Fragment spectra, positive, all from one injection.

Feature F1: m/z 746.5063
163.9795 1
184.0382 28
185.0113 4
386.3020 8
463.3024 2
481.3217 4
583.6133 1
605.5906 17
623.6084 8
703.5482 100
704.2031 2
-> Tentative composition C41H74NNaO7P+. A better scan would help confirm this. Some main peaks are unassigned, so the spectrum may be mixed. Elutes at 55.5 min.

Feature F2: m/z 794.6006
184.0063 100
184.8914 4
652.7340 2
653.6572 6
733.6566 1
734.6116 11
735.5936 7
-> Tentatively the lipid PC 38:3 (C46H86NO8P, [M+H-H2O]+). Elutes at 55.8 min.

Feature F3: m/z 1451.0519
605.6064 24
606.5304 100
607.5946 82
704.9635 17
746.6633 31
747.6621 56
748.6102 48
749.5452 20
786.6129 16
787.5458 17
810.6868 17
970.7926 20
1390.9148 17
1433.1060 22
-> Tentative composition C79H154NO17P2+. A better scan would help confirm this. Some main peaks are unassigned, so the spectrum may be mixed. Elutes at 59.1 min.

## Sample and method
Species: Homo sapiens
Acquired on: LTQ Orbitrap Velos
Sample: material: Calu-3 2B4 cells; time: 0 hours; treatment: icMERS-CoV infection; method: lipidomics, positive mode
Project: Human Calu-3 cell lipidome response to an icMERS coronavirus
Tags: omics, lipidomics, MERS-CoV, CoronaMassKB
